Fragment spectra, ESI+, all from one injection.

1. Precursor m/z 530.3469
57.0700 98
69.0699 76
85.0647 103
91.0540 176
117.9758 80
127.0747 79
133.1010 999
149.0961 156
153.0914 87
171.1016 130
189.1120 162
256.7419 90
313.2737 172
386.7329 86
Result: Likely formula C31H44O6 ([M+NH4]+, ion C31H48NO6+). Retention time: 520 s.
Peak assignments: 313.2737 C19H37O3+; 189.1120 C9H17O4+; 171.1016 C9H15O3+; 153.0914 C9H13O2+; 149.0961 C10H13O+; 133.1010 C10H13+; 127.0747 C7H11O2+; 91.0540 C7H7+; 85.0647 C5H9O+; 69.0699 C5H9+; 57.0700 C4H9+

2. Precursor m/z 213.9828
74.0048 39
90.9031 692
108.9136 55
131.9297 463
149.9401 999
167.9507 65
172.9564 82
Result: Reads as inorganic or metal-containing ion. Retention time: 521 s.

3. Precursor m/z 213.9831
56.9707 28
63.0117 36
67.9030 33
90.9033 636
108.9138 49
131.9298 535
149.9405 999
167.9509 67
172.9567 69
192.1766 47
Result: Reads as inorganic or metal-containing ion. Retention time: 525 s.

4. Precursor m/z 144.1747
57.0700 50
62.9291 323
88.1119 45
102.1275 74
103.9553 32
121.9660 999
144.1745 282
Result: Best ion formula, uncertain: C9H22N+. Much of the strong signal is not assigned to this ion. Retention time: 521 s.

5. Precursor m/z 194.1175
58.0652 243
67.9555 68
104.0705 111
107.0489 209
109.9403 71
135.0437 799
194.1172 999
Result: [M]+ of C11H16NO2; best candidate, uncertain: (4-carboxyphenyl)methyl-trimethylazanium, C[N+](C)(C)Cc1ccc(C(=O)O)cc1. Retention time: 520 s.
Chance of each structure for C11H16NO2 [M]+: (4-carboxyphenyl)methyl-trimethylazanium, C[N+](C)(C)Cc1ccc(C(=O)O)cc1, p=0.56; (3-carboxyphenyl)methyl-trimethylazanium, C[N+](C)(C)Cc1cccc(C(=O)O)c1, p=0.06; something else, p=0.38
Peak assignments: 194.1172 C11H16NO2+ (precursor); 135.0437 C8H7O2+; 107.0489 C7H7O+; 104.0705 C4H10NO2+; 58.0652 C3H8N+

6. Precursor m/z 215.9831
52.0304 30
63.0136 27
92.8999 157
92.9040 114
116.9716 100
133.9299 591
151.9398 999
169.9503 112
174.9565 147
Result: Reads as inorganic or metal-containing ion. Retention time: 521 s.

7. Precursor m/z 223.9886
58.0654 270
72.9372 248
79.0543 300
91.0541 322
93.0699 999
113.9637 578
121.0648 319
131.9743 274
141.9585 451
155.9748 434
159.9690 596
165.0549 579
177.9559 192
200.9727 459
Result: Reads as inorganic or metal-containing ion. Retention time: 525 s.

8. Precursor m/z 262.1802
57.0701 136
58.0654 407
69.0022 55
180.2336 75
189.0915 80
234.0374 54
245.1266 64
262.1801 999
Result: Likely formula C16H23NO2 ([M+H]+, ion C16H24NO2+). Retention time: 524 s.
Peak assignments: 262.1801 C16H24NO2+ (precursor); 189.0915 C12H13O2+; 58.0654 C3H8N+; 57.0701 C4H9+

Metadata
Sample origin: Mus musculus
Acquired on: Q Exactive
Method: Q Exactive
Material: feces
Strain: C57BL/6J
Data set: Hyperglycemic Gut Antibiotic Resilience
Repository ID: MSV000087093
